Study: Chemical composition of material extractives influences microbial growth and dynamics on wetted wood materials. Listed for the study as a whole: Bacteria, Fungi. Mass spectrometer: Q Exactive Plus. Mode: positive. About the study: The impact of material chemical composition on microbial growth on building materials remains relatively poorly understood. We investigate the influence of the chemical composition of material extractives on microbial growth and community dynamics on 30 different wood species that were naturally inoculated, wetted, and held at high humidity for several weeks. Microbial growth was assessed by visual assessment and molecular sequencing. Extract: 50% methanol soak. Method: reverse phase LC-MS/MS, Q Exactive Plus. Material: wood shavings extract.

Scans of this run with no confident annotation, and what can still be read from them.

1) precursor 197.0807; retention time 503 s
73.0283 16.9 "C3H5O2+"
81.0698 18.0 "C6H9+"
95.0853 18.7 "C7H11+"
113.9636 45.3
125.0598 37.9 "C7H9O2+"
137.0598 34.6 "C8H9O2+"
151.0390 100.0 "C8H7O3+"
151.0754 10.5 "C9H11O2+"
179.0702 41.1 "C10H11O3+"
197.0808 14.9 "C10H13O4+ precursor"
ID: [M+H]+ of C10H12O4; best candidate, uncertain: beta-Hydroxypropiovanillone, COc1cc(C(=O)CCO)ccc1O.
Structure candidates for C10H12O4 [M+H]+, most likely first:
  beta-Hydroxypropiovanillone, COc1cc(C(=O)CCO)ccc1O, p=0.64
  2,4'-dihydroxy-3'-methoxypropiophenone, COc1cc(C(=O)C(C)O)ccc1O, p=0.03
  something else, p=0.33

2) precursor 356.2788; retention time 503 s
118.0774 22.2 "C9H10+•"
133.1014 4.8 "C10H13+"
153.0547 8.8 "C8H9O3+"
160.1251 7.3
161.0960 100.0 "C11H13O+"
175.1116 7.7 "C12H15O+"
176.1192 27.3 "C12H16O+•"
177.0909 56.1 "C11H13O2+"
249.1847 95.8
303.0860 10.5
ID: [M+NH4]+ of C20H34O4; best candidate, uncertain: 1,4-bis(2-tert-butylperoxypropan-2-yl)benzene, CC(C)(C)OOC(C)(C)c1ccc(C(C)(C)OOC(C)(C)C)cc1.
Structure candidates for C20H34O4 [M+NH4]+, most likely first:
  1,4-bis(2-tert-butylperoxypropan-2-yl)benzene, CC(C)(C)OOC(C)(C)c1ccc(C(C)(C)OOC(C)(C)C)cc1, p=0.56
  something else, p=0.44

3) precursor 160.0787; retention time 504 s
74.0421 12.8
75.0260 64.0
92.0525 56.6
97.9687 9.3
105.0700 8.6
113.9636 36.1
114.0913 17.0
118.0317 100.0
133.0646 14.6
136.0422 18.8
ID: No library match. Tentative formulas, best first: C7H14NOS+ (score 0.70, explains 48%). Top candidate: [M+H]+ of C7H13NOS. Under C7H14NOS+: peaks explained: 118.0317 C4H8NOS+, 114.0913 C6H12NO+, 92.0525 C3H10NS+, 75.0260 C3H7S+. Mass differences fit C3H6 to 118.0317.

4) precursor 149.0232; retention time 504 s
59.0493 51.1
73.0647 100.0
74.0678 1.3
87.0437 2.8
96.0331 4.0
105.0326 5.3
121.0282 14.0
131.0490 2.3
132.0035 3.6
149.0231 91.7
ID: Ion formula probably C8H5O3+. A better scan would help confirm this. Much of the strong signal is not assigned to this ion.

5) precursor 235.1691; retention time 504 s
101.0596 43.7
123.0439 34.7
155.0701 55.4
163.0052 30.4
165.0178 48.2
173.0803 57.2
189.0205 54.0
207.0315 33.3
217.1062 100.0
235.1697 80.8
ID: Ion formula probably C15H23O2+. Much of the strong signal is not assigned to this ion.

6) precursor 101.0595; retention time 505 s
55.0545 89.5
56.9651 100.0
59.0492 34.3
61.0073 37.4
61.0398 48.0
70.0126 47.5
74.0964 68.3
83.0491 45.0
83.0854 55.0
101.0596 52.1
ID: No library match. Formula: undetermined. Mass differences fit H2O to 83.0491, C2H2O to 59.0492, CH2O2 to 55.0545. By mass alone: 83.0491 C5H7O+, 59.0492 C3H7O+, 55.0545 C4H7+.

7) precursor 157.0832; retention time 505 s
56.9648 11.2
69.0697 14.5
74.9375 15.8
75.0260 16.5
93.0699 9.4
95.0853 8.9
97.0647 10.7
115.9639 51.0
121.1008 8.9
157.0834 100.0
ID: Ion formula probably C6H14NaO3+. Another ion of the same compound would help confirm this.

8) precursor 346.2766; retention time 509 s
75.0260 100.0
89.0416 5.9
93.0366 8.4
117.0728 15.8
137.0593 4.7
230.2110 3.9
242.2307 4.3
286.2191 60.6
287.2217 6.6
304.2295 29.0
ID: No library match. Tentative formulas, best first: C19H40NO2S+ (score 0.77, explains 81%). Top candidate: [M+H]+ of C19H39NO2S. Under C19H40NO2S+: fragment formulas: 304.2295 C16H34NO2S+, 286.2191 C16H32NOS+, 117.0728 C6H13S+, 93.0366 C3H9OS+, 89.0416 C4H9S+, 75.0260 C3H7S+. Mass differences fit C3H6 to 304.2295.

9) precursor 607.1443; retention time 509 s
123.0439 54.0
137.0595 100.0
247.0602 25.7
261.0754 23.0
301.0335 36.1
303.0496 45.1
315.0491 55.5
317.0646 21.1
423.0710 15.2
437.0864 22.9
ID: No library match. Tentative formulas, best first: C31H27O13+ (score 0.81, explains 91%). Under C31H27O13+: fragments: 437.0864 C23H17O9+, 423.0710 C22H15O9+, 317.0646 C16H13O7+, 315.0491 C16H11O7+, 303.0496 C15H11O7+, 301.0335 C15H9O7+, 261.0754 C14H13O5+, 247.0602 C13H11O5+, 137.0595 C8H9O2+, 123.0439 C7H7O2+.

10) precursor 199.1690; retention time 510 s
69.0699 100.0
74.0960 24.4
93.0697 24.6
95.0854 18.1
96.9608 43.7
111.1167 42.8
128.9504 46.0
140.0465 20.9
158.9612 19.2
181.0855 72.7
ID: C12H23O2+; most likely C12H22O2 as [M+H]+. No structure assigned. Much of the strong signal is not assigned to this ion.

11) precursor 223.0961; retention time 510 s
72.9369 1.6
97.9687 5.4
113.9636 13.2
137.9640 2.7
141.9585 15.5
149.0231 100.0 "C8H5O3+"
150.0267 5.7
163.0385 1.7
177.0546 9.6 "C10H9O3+"
182.9616 1.6
ID: [M+H]+ of C12H14O4; best candidate, uncertain: Diethyl phthalate, CCOC(=O)c1ccccc1C(=O)OCC. Likely class: Benzene and substituted derivatives.
Structure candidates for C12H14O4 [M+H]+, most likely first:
  Diethyl phthalate, CCOC(=O)c1ccccc1C(=O)OCC, p=0.58
  something else, p=0.42

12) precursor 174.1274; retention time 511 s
67.0540 6.4 "C5H7+"
82.0650 10.4 "C5H8N+"
83.0491 3.3
109.1008 5.7 "C8H13+"
128.0702 3.5
131.0850 3.1 "C10H11+"
132.0033 13.0
132.0805 12.0 "C9H10N+"
155.0698 3.6
174.1275 100.0 "C12H16N+ precursor"
ID: The ion is C12H16N+. A better scan would help confirm this.

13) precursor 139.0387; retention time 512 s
56.9650 20.3
65.0387 32.3 "C5H5+"
69.0697 6.6
83.0491 16.3 "C5H7O+"
93.0335 42.7 "C6H5O+"
93.0697 12.2
98.9611 14.5
111.0439 100.0 "C6H7O2+"
121.1008 10.8
139.0388 47.3 "C7H7O3+ precursor"
ID: Tentatively 3,4-Dihydroxybenzaldehyde, O=Cc1ccc(O)c(O)c1 or a related isomer (C7H6O3, [M+H]+).
Structure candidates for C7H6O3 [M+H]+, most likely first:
  3,4-Dihydroxybenzaldehyde, O=Cc1ccc(O)c(O)c1, p=0.30
  2,3-Dihydroxybenzaldehyde, O=Cc1cccc(O)c1O, p=0.06
  2,5-Dihydroxybenzaldehyde, O=Cc1cc(O)ccc1O, p=0.04
  something else, p=0.60

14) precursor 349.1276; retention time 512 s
65.0386 8.6 "C5H5+"
77.0227 5.4 "C2H5O3+"
93.0333 13.5 "C6H5O+"
111.0438 13.5 "C6H7O2+"
123.0439 11.9 "C7H7O2+"
125.0596 62.4 "C7H9O2+"
153.0544 100.0 "C8H9O3+"
181.0132 6.7 "C8H5O5+"
288.2196 5.3
331.0811 5.6
ID: C18H21O7+; most likely C18H20O7 as [M+H]+. No structure assigned.
Structure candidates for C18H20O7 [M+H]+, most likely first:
  COc1cc(C(O)C(CO)Oc2ccc(C=O)cc2OC)ccc1O, p=0.16
  COc1cc(C2Oc3cc(CO)cc(OC)c3OC2CO)ccc1O, p=0.05
  something else, p=0.79

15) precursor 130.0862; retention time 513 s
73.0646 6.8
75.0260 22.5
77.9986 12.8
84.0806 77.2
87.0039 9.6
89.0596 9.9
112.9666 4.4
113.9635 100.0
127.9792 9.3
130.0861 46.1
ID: C6H12NO2+; most likely C6H11NO2 as [M+H]+. No structure assigned.

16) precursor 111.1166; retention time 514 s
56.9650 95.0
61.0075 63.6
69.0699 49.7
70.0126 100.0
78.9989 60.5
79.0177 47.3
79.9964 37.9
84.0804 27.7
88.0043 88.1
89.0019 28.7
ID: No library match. Formula: undetermined. Mass differences fit C3H6 to 69.0699. By mass alone: 69.0699 C5H9+.

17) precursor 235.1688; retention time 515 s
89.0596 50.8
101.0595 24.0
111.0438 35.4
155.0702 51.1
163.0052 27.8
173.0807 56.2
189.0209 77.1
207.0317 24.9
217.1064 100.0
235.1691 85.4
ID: Ion formula probably C15H23O2+. Much of the strong signal is not assigned to this ion.

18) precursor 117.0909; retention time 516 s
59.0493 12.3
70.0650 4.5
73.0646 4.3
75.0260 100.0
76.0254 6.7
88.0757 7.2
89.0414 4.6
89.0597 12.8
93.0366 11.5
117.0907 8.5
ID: The ion is C6H13O2+. Another ion of the same compound would help confirm this. Much of the strong signal is not assigned to this ion.

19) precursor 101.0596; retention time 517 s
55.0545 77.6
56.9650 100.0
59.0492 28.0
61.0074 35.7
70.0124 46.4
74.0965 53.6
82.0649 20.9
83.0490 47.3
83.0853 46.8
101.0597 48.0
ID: The ion is C5H9O2+. May be an in-source fragment.

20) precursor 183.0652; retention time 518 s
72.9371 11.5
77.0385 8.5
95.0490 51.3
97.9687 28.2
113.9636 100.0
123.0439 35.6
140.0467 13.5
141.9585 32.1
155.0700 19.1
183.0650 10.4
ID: C9H11O4+; most likely C9H10O4 as [M+H]+. No structure assigned. Much of the strong signal is not assigned to this ion.

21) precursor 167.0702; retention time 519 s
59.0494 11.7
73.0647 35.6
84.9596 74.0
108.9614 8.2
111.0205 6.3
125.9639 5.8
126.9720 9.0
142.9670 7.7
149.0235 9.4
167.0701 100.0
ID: C9H11O3+; most likely C9H10O3 as [M+H]+. No structure assigned.

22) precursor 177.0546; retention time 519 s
75.0261 13.6
92.0526 4.1
118.0319 22.7
120.0807 9.1
121.1014 3.5
136.0423 3.4
149.0233 100.0 "C8H5O3+"
149.0595 10.9 "C9H9O2+"
150.0265 5.5
177.0542 6.2 "C10H9O3+ precursor"
ID: [M+H-H2O]+ of C10H10O4; probably Monoethyl phthalate, CCOC(=O)c1ccccc1C(=O)O or a near isomer.
Structure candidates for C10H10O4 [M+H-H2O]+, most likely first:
  Monoethyl phthalate, CCOC(=O)c1ccccc1C(=O)O, p=0.30
  something else, p=0.70

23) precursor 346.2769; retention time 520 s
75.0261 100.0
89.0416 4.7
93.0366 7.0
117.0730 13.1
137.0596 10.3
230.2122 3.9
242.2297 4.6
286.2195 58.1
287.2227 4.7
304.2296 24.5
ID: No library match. Tentative formulas, best first: C19H40NO2S+ (score 0.68, explains 68%). Top candidate: [M+H]+ of C19H39NO2S. Under C19H40NO2S+: fragments: 304.2296 C16H34NO2S+, 286.2195 C16H32NOS+, 117.0730 C6H13S+, 93.0366 C3H9OS+, 89.0416 C4H9S+, 75.0261 C3H7S+. Mass differences fit C3H6 to 304.2296.

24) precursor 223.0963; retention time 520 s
73.0645 1.6
97.9687 6.0
113.9635 14.4
137.9639 3.6
141.9584 17.1
149.0231 100.0 "C8H5O3+"
150.0267 4.2
177.0545 10.5 "C10H9O3+"
ID: [M+H]+ of C12H14O4; best candidate, uncertain: Diethyl phthalate, CCOC(=O)c1ccccc1C(=O)OCC.
Structure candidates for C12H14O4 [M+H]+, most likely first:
  Diethyl phthalate, CCOC(=O)c1ccccc1C(=O)OCC, p=0.58
  something else, p=0.42

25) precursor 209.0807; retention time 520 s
59.0494 71.1 "C3H7O+"
73.0645 20.5 "C4H9O+"
84.9596 100.0
101.0597 30.4 "C5H9O2+"
121.0652 24.4 "C8H9O+"
125.9863 22.5
149.0592 38.7 "C9H9O2+"
167.0701 58.3 "C9H11O3+"
177.0542 18.9 "C10H9O3+"
177.0906 34.6
ID: The ion is C11H13O4+.

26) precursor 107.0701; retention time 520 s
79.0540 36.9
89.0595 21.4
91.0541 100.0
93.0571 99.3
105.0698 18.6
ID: C4H11O3+; most likely C4H10O3 as [M+H]+. No structure assigned. Much of the strong signal is not assigned to this ion.

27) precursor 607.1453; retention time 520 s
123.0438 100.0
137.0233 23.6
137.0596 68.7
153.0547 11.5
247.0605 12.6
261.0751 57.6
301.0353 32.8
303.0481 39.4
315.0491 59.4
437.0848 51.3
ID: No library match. Formula: undetermined. By mass alone: 153.0547 C8H9O3+, 123.0438 C7H7O2+.

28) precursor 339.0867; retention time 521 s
66.9582 3.4
91.0393 3.5 "C3H7O3+"
137.0225 4.4 "C7H5O3+"
153.0546 9.7 "C8H9O3+"
199.8954 4.6
324.0626 22.4 "C18H12O6+•"
339.0851 100.0 "C19H15O6+ precursor"
ID: C19H15O6+; most likely C19H14O6 as [M+H]+. No structure assigned.

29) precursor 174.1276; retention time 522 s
58.0651 9.8 "C3H8N+"
82.0649 10.6 "C5H8N+"
104.0086 3.3
109.1012 7.9 "C8H13+"
111.0440 6.1
119.0854 2.5 "C9H11+"
122.0187 3.0
132.0034 16.4
132.0805 8.9 "C9H10N+"
174.1276 100.0 "C12H16N+ precursor"
ID: Ion formula probably C12H16N+. This spectrum alone may not be enough to confirm it.

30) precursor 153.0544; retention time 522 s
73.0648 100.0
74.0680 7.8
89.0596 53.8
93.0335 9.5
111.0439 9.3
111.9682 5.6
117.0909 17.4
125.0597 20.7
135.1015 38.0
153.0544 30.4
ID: The ion is C8H9O3+.

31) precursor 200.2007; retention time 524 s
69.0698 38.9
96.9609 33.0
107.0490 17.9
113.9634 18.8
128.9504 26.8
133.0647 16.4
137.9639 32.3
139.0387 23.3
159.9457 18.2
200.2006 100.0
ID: The ion is C12H26NO+. A better scan would help confirm this. Much of the strong signal is not assigned to this ion.

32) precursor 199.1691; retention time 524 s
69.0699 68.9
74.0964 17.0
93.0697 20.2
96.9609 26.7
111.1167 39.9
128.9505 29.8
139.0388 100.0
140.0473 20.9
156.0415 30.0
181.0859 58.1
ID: C12H23O2+; most likely C12H22O2 as [M+H]+. No structure assigned. Much of the strong signal is not assigned to this ion.

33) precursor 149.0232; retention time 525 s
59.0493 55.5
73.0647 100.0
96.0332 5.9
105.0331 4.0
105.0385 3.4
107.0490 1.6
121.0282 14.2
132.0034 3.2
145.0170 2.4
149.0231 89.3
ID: Ion formula probably C8H5O3+. A better scan would help confirm this. Much of the strong signal is not assigned to this ion.

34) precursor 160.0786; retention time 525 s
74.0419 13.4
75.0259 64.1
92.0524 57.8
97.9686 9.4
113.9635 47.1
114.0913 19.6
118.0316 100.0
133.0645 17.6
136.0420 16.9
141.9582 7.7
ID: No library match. Tentative formulas, best first: C7H14NOS+ (score 0.58, explains 47%). Under C7H14NOS+: assigned ions: 118.0316 C4H8NOS+, 114.0913 C6H12NO+, 92.0524 C3H10NS+, 75.0259 C3H7S+. Mass differences fit C3H6 to 118.0316.
